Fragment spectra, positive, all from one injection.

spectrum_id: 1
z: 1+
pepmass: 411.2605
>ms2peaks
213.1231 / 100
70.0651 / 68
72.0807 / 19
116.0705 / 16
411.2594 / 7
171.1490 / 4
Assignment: Likely CC(C)C(N)C(=O)NC(C(=O)N1CCCC1C(=O)N1CCCC1C(=O)O)C(C)C or a close isomer (C20H34N4O5, [M+H]+). Likely class: Polypeptides. (p = 0.76). Eluted at 175 s.
Structure candidates for C20H34N4O5 [M+H]+, most likely first: CC(C)C(N)C(=O)NC(C(=O)N1CCCC1C(=O)N1CCCC1C(=O)O)C(C)C (76%) | not listed (24%)
Assigned peaks: 411.2594 C20H35N4O5+ (precursor) | 213.1231 C10H17N2O3+ | 171.1490 C9H19N2O+ | 116.0705 C5H10NO2+ | 72.0807 C4H10N+ | 70.0651 C4H8N+

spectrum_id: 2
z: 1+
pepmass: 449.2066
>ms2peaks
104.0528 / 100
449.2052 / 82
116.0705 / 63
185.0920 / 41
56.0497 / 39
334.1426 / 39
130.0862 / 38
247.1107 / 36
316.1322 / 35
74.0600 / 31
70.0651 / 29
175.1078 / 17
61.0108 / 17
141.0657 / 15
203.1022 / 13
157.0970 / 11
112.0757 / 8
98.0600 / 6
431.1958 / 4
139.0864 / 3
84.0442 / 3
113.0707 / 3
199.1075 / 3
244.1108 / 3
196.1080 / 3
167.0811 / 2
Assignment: Tentatively CSCCC(NC(=O)C(NC(=O)C(N)C(C)O)C(C)O)C(=O)N1CCCC1C(=O)O or a related isomer (C18H32N4O7S, [M+H]+). Likely class: Carboxylic acids and derivatives. (p = 0.55). Eluted at 176 s.
Structure candidates for C18H32N4O7S [M+H]+, most likely first: CSCCC(NC(=O)C(NC(=O)C(N)C(C)O)C(C)O)C(=O)N1CCCC1C(=O)O (55%) | not listed (45%)
Assigned peaks: 449.2052 C18H33N4O7S+ (precursor) | 334.1426 C13H24N3O5S+ | 316.1322 C13H22N3O4S+ | 247.1107 C10H19N2O3S+ | 203.1022 C8H15N2O4+ | 185.0920 C8H13N2O3+ | 175.1078 C7H15N2O3+ | 157.0970 C7H13N2O2+ | 141.0657 C6H9N2O2+ | 130.0862 C6H12NO2+ | 116.0705 C5H10NO2+ | 112.0757 C6H10NO+ | 104.0528 C4H10NS+ | 98.0600 C5H8NO+ | 74.0600 C3H8NO+ | 70.0651 C4H8N+ | 61.0108 C2H5S+ | 56.0497 C3H6N+

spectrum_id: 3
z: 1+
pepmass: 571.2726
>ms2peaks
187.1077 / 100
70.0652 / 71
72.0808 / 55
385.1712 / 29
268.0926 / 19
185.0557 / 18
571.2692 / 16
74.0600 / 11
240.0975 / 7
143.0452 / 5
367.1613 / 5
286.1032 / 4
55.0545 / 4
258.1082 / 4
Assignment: Tentative composition C24H39N6O10+. (p = 0.64). Eluted at 177 s.
Assigned peaks: 571.2692 C24H39N6O10+ (precursor) | 385.1712 C16H25N4O7+ | 268.0926 C11H14N3O5+ | 240.0975 C10H14N3O4+ | 187.1077 C8H15N2O3+ | 185.0557 C7H9N2O4+ | 143.0452 C5H7N2O3+ | 74.0600 C3H8NO+ | 72.0808 C4H10N+ | 70.0652 C4H8N+

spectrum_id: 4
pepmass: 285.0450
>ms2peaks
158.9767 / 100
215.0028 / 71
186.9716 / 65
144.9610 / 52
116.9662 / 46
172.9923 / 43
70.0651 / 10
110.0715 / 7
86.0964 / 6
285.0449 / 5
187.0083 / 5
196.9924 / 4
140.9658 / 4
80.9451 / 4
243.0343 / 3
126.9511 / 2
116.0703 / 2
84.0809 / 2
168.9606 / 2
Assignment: Probably not a sample metabolite as such: calcium adduct ion, CaC11H16NO3Cl+. (p = 0.77). Eluted at 181 s.

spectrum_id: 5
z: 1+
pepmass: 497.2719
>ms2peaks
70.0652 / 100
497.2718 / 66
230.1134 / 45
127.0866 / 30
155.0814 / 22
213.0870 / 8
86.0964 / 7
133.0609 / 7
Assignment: Tentatively CCC(C)C(NC(=O)C1CCCN1C(=O)CN)C(=O)N1CCCC1C(=O)NC(CC(N)=O)C(=O)O or a related isomer (C22H36N6O7, [M+H]+). Likely class: Polypeptides. (p = 0.52). Eluted at 181 s.
Structure candidates for C22H36N6O7 [M+H]+, most likely first: CCC(C)C(NC(=O)C1CCCN1C(=O)CN)C(=O)N1CCCC1C(=O)NC(CC(N)=O)C(=O)O (20%) | CC(C)CC(NC(=O)C1CCCN1C(=O)CN)C(=O)N1CCCC1C(=O)NC(CC(N)=O)C(=O)O (in silico) (6%) | not listed (74%)
Assigned peaks: 497.2718 C22H37N6O7+ (precursor) | 230.1134 C9H16N3O4+ | 213.0870 C9H13N2O4+ | 155.0814 C7H11N2O2+ | 133.0609 C4H9N2O3+ | 127.0866 C6H11N2O+ | 86.0964 C5H12N+ | 70.0652 C4H8N+

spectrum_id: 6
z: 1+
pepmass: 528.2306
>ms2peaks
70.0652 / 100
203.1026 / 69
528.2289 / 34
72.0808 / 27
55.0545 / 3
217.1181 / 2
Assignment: Tentative composition C22H34N5O10+. (p = 0.83). Eluted at 181 s.
Assigned peaks: 528.2289 C22H34N5O10+ (precursor) | 203.1026 C8H15N2O4+ | 72.0808 C4H10N+ | 70.0652 C4H8N+

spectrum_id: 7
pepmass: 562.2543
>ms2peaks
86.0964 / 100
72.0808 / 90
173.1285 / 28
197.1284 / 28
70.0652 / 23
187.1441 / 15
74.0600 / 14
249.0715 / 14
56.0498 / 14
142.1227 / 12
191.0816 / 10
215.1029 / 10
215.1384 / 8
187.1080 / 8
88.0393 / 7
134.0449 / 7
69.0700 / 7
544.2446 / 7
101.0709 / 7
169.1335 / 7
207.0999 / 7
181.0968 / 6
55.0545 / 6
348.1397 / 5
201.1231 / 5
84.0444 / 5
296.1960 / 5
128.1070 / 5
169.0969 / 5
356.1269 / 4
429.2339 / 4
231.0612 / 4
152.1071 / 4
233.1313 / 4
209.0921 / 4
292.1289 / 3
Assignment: Small ions: 173.1285 C8H17N2O2+, 169.1335 C9H17N2O+, 142.1227 C8H16NO+, 101.0709 C4H9N2O+, 88.0393 C3H6NO2+, 86.0964 C5H12N+, 84.0444 C4H6NO+, 74.0600 C3H8NO+, 72.0808 C4H10N+, 70.0652 C4H8N+, 69.0700 C5H9+, 56.0498 C3H6N+, 55.0545 C4H7+. Commonly read as 86.0964 (leucine or isoleucine immonium), 70.0652 (proline immonium), though other structures fit. Ranked ion formulas (unconfirmed): C31H36N3O7+ 0.27. Eluted at 183 s.

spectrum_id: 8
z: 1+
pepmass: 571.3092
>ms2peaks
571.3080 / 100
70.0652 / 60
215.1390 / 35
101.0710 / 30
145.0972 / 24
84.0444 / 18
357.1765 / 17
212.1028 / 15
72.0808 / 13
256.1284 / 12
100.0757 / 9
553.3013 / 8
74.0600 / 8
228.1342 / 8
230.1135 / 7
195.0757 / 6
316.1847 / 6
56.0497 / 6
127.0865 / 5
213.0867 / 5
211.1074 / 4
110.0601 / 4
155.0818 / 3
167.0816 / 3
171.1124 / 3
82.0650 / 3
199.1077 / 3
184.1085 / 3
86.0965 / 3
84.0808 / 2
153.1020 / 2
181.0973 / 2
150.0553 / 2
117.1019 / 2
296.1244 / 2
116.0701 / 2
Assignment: Tentative composition C25H43N6O9+. (p = 0.87). Eluted at 184 s.
Assigned peaks: 571.3080 C25H43N6O9+ (precursor) | 357.1765 C15H25N4O6+ | 316.1847 C12H24N6O4+• | 256.1284 C11H18N3O4+ | 230.1135 C9H16N3O4+ | 228.1342 C10H18N3O3+ | 215.1390 C10H19N2O3+ | 213.0867 C9H13N2O4+ | 212.1028 C9H14N3O3+ | 211.1074 C10H15N2O3+ | 199.1077 C9H15N2O3+ | 195.0757 C9H11N2O3+ | 184.1085 C8H14N3O2+ | 171.1124 C8H15N2O2+ | 167.0816 C8H11N2O2+ | 155.0818 C7H11N2O2+ | 145.0972 C6H13N2O2+ | 127.0865 C6H11N2O+ | 110.0601 C6H8NO+ | 101.0710 C4H9N2O+ | 100.0757 C5H10NO+ | 86.0965 C5H12N+ | 84.0808 C5H10N+ | 84.0444 C4H6NO+ | 82.0650 C5H8N+ | 74.0600 C3H8NO+ | 72.0808 C4H10N+ | 70.0652 C4H8N+ | 56.0497 C3H6N+

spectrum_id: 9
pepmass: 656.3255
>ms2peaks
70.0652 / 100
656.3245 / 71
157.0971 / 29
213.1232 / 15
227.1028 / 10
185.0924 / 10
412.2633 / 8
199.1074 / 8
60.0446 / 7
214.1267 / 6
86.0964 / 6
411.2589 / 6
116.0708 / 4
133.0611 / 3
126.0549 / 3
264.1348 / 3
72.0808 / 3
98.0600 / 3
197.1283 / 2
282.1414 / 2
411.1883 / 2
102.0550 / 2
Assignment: Tentatively CCC(C)C(NC(=O)C(CCC(=O)O)NC(=O)C1CCCN1C(=O)C1CCCN1C(=O)C(N)CO)C(=O)NC(CC(N)=O)C(=O)O or a related isomer (C28H45N7O11, [M+H]+). Likely class: Polypeptides. (p = 0.52). Eluted at 184 s.
Structure candidates for C28H45N7O11 [M+H]+, most likely first: CCC(C)C(NC(=O)C(CCC(=O)O)NC(=O)C1CCCN1C(=O)C1CCCN1C(=O)C(N)CO)C(=O)NC(CC(N)=O)C(=O)O (18%) | CC(C)CC(NC(=O)C(CCC(=O)O)NC(=O)C1CCCN1C(=O)C1CCCN1C(=O)C(N)CO)C(=O)NC(CC(N)=O)C(=O)O (in silico) (3%) | not listed (79%)
Assigned peaks: 656.3245 C28H46N7O11+ (precursor) | 227.1028 C10H15N2O4+ | 213.1232 C10H17N2O3+ | 199.1074 C9H15N2O3+ | 185.0924 C8H13N2O3+ | 157.0971 C7H13N2O2+ | 86.0964 C5H12N+ | 70.0652 C4H8N+ | 60.0446 C2H6NO+

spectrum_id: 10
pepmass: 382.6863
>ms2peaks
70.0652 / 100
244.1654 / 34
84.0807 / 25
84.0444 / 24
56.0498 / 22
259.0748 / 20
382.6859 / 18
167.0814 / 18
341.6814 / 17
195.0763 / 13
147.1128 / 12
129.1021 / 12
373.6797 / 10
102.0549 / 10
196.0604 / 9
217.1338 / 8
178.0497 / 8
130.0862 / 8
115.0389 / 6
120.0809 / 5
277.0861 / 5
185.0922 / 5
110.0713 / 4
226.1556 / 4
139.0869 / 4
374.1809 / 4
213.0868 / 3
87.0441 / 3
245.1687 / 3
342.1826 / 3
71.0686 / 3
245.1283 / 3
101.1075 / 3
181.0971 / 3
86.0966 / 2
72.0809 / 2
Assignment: Small ions: 167.0814 C8H11N2O2+, 147.1128 C6H15N2O2+, 130.0862 C6H12NO2+, 129.1021 C6H13N2O+, 120.0809 C8H10N+, 115.0389 C5H7O3+, 102.0549 C4H8NO2+, 84.0807 C5H10N+, 84.0444 C4H6NO+, 70.0652 C4H8N+, 56.0498 C3H6N+. Commonly read as 84.0807 (lysine or pipecolate immonium), 84.0444 (glutamate or glutamine fragment), 70.0652 (proline immonium), though other structures fit. Eluted at 187 s.

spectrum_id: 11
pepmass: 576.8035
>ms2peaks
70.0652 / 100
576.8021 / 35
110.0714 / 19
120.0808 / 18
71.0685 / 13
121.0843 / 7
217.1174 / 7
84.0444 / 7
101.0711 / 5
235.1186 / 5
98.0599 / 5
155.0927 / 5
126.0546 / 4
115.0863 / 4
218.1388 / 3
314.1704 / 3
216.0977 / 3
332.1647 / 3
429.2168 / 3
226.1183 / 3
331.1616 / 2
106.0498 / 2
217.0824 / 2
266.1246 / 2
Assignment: Small ions: 120.0808 C8H10N+, 110.0714 C5H8N3+, 101.0711 C4H9N2O+, 84.0444 C4H6NO+, 70.0652 C4H8N+. Commonly read as 120.0808 (phenylalanine immonium), 110.0714 (histidine immonium), 70.0652 (proline immonium), though other structures fit. Eluted at 188 s.

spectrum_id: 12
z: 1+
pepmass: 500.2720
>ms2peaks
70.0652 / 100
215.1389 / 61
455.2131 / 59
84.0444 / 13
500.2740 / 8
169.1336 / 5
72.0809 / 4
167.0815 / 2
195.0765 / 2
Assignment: Tentative composition C22H38N5O8+. Another ion of the same compound would help confirm this. (p = 0.68). Eluted at 188 s.
Assigned peaks: 500.2740 C22H38N5O8+ (precursor) | 455.2131 C20H31N4O8+ (loss of C2H7N) | 215.1389 C10H19N2O3+ | 169.1336 C9H17N2O+ | 84.0444 C4H6NO+ | 70.0652 C4H8N+

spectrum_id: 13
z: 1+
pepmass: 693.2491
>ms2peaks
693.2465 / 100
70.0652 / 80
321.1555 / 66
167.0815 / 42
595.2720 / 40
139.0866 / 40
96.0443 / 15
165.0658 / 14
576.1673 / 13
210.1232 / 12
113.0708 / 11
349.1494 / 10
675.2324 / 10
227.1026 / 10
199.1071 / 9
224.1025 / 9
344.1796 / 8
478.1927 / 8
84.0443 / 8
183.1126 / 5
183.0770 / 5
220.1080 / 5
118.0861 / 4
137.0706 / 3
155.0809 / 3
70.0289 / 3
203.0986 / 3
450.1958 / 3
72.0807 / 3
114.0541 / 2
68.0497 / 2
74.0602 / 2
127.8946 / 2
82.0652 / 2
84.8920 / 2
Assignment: Tentative composition C26H42N6O14P+. (p = 0.56). Eluted at 189 s.
Assigned peaks: 693.2465 C26H42N6O14P+ (precursor) | 595.2720 C26H39N6O10+ (loss of H3PO4) | 576.1673 C21H31N5O12P+ | 224.1025 C10H14N3O3+ | 220.1080 C11H14N3O2+ | 210.1232 C10H16N3O2+ | 183.0770 C8H11N2O3+ | 167.0815 C8H11N2O2+ | 165.0658 C8H9N2O2+ | 139.0866 C7H11N2O+ | 118.0861 C5H12NO2+ | 113.0708 C5H9N2O+ | 96.0443 C5H6NO+ | 84.0443 C4H6NO+ | 70.0652 C4H8N+ | 70.0289 C3H4NO+

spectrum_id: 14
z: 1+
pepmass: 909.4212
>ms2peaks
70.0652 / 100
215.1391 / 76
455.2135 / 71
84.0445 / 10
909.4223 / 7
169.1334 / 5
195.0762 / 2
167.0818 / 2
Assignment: C40H61N8O16+; most likely C20H30N4O8 as [2M+H]+. No structure assigned. Another ion of the same compound would help confirm this. (p = 0.85). Eluted at 190 s.
Assigned peaks: 909.4223 C40H61N8O16+ (precursor) | 215.1391 C10H19N2O3+ | 169.1334 C9H17N2O+ | 84.0445 C4H6NO+ | 70.0652 C4H8N+

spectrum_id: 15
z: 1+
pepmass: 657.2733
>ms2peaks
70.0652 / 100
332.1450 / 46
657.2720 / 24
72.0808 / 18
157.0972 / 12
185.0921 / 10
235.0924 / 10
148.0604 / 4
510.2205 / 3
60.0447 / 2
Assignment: Tentative composition C27H41N6O13+. (p = 0.52). Eluted at 190 s.
Assigned peaks: 657.2720 C27H41N6O13+ (precursor) | 332.1450 C13H22N3O7+ | 235.0924 C8H15N2O6+ | 185.0921 C8H13N2O3+ | 157.0972 C7H13N2O2+ | 148.0604 C5H10NO4+ | 72.0808 C4H10N+ | 70.0652 C4H8N+

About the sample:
Source: Pseudomonas aeruginosa
Instrument: Q Exactive
Medium: Lysogeny Broth (LB)
Material: culture
Strain: isolate VVP3
Health: cystic fibrosis clinical isolate
Extract: ethyl acetate then methanol
Dataset: P aeruginosa specialized metabolome
